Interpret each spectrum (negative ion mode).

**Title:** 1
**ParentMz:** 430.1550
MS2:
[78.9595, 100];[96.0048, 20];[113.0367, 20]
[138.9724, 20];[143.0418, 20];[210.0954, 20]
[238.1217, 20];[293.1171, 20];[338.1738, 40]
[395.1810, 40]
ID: Best ion formula, uncertain: C16H24N5O9-. This ion alone may not settle the call. Much of the strong signal is not assigned to this ion. The spectrum may be mixed. RT 7.2 min.

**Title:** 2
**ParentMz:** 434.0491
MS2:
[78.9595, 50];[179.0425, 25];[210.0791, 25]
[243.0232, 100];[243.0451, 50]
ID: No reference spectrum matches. Formula candidates: C15H17NO12P- 0.11. RT 7.2 min.

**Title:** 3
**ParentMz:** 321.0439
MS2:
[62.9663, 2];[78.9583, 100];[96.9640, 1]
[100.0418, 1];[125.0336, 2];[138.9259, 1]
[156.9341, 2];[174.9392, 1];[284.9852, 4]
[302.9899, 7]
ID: Reads as inorganic or metal-containing ion. RT 7.2 min.

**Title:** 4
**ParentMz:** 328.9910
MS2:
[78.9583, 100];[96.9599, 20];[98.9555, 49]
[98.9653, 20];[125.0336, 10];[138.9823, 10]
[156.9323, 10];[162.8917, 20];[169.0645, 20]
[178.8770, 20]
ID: Reads as inorganic or metal-containing ion. The spectrum may be mixed. RT 7.2 min.

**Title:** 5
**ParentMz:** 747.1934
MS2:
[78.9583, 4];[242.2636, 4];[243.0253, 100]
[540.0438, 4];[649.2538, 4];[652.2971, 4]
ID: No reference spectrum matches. Formula candidates: C35H41O14P2- 0.29. RT 7.2 min.

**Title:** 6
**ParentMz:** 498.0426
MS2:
[78.9608, 12];[96.9599, 9];[134.0457, 12]
[158.9313, 12];[243.0254, 100];[244.0297, 5]
[272.9510, 5];[328.0364, 7];[346.0511, 13]
[426.0171, 12] (C10H14N5O10P2- (C3H4O2 lost))
ID: Best ion formula, uncertain: C13H18N5O12P2-. This ion alone may not settle the call. RT 7.2 min.

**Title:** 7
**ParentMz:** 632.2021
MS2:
[87.0098, 5] (C3H3O3-);[158.9171, 2];[220.0833, 2] (C8H14NO6-)
[290.0937, 35];[384.9767, 2];[402.9958, 9] (C10H11O17-)
[408.1431, 2];[468.1835, 2];[572.1893, 2]
[632.1996, 100] (C23H38NO19- precursor)
ID: Tentatively Glycan 3'-Sialyllactose, CC(=O)NC1C(O)CC(OC2C(O)C(CO)OC(OC3C(CO)OC(O)C(O)C3O)C2O)(C(=O)O)OC1C(O)C(O)CO or a related isomer (C23H39NO19, [M-H]-). Likely class: Organooxygen compounds. RT 7.2 min.
Ranked candidates for C23H39NO19 [M-H]-: Glycan 3'-Sialyllactose, CC(=O)NC1C(O)CC(OC2C(O)C(CO)OC(OC3C(CO)OC(O)C(O)C3O)C2O)(C(=O)O)OC1C(O)C(O)CO: 58%; CC(=O)NC1C(O)CC(OCC2OC(OC(C(O)CO)C(O)C(O)C=O)C(O)C(O)C2O)(C(=O)O)OC1C(O)C(O)CO: 6%; Glycan 6'-Sialyllactose, CC(=O)NC1C(O)CC(OCC2OC(OC3C(CO)OC(O)C(O)C3O)C(O)C(O)C2O)(C(=O)O)OC1C(O)C(O)CO: 5%; CC(=O)NC1C(O)CC(OC2C(O)C(CO)OC(OC3C(O)C(O)OC(CO)C3O)C2O)(C(=O)O)OC1C(O)C(O)CO: 5%; not listed: 26%

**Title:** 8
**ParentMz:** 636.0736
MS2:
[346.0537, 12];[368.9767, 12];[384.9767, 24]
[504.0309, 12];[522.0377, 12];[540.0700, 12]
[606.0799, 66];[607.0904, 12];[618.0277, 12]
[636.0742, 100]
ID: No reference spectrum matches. Formula candidates: C19H28NO19P2- 0.38. Neutral losses: C5H8O4 to 504.0309. RT 7.3 min.

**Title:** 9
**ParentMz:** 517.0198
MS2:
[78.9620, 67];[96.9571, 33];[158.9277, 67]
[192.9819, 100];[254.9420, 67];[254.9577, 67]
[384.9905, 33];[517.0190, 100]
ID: Reads as inorganic or metal-containing ion. RT 7.3 min.

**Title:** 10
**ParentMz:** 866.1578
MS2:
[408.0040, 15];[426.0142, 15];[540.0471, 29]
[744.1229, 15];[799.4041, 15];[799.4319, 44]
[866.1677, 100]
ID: Best ion formula, uncertain: C26H43N7O18P3S-. RT 7.3 min.
Ranked candidates for C26H44N7O18P3S [M-H]-: 3-hydroxy-2-methylbutanoyl-CoA, CC(O)C(C)C(=O)SCCNC(=O)CCNC(=O)C(O)C(C)(C)COP(=O)(O)OP(=O)(O)OCC1OC(n2cnc3c(N)ncnc32)C(O)C1OP(=O)(O)O: 27%; hydroxypentanoyl-CoA, CCC(O)CC(=O)SCCNC(=O)CCNC(=O)C(O)C(C)(C)COP(=O)(O)OP(=O)(O)OCC1OC(n2cnc3c(N)ncnc32)C(O)C1OP(=O)(O)O: 4%; 2-hydroxy-3-methylbutanoyl-CoA, CC(C)C(O)C(=O)SCCNC(=O)CCNC(=O)C(O)C(C)(C)COP(=O)(O)OP(=O)(O)OCC1OC(n2cnc3c(N)ncnc32)C(O)C1OP(=O)(O)O: 4%; 3-hydroxyisovaleryl-CoA, CC(C)(O)CC(=O)SCCNC(=O)CCNC(=O)C(O)C(C)(C)COP(=O)(O)OP(=O)(O)OCC1OC(n2cnc3c(N)ncnc32)C(O)C1OP(=O)(O)O: 3%; not listed: 62%

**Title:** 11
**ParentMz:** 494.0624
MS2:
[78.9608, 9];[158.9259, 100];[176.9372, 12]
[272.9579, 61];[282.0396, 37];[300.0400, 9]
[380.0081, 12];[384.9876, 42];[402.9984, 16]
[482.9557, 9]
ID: Reads as inorganic or metal-containing ion. RT 7.3 min.

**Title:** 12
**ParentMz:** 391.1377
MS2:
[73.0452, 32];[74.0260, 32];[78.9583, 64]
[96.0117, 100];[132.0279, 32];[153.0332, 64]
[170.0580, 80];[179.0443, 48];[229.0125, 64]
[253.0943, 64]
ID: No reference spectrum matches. No confident formula. Low-mass fragments fit 74.0260 C2H4NO2-. RT 7.4 min.

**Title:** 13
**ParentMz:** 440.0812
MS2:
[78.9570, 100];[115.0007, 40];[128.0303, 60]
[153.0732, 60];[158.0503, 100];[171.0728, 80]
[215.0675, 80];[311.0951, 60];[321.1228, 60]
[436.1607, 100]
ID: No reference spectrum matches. No confident formula. RT 7.4 min.

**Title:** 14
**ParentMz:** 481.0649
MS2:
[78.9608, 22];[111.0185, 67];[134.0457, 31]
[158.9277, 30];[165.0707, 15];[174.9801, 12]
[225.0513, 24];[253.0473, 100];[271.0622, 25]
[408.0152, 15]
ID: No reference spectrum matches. No confident formula. Low-mass fragments fit 111.0185 C4H3N2O2-. RT 7.4 min.

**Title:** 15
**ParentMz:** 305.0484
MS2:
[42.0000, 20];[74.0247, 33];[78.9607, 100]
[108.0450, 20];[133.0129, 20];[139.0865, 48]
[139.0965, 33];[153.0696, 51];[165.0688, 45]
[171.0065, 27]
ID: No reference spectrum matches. No confident formula. Low-mass fragments fit 74.0247 C2H4NO2-. RT 7.4 min.

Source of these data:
Organism or sample type: Homo sapiens
Instrument: ABI Sciex 6600 TripleTOF
Sample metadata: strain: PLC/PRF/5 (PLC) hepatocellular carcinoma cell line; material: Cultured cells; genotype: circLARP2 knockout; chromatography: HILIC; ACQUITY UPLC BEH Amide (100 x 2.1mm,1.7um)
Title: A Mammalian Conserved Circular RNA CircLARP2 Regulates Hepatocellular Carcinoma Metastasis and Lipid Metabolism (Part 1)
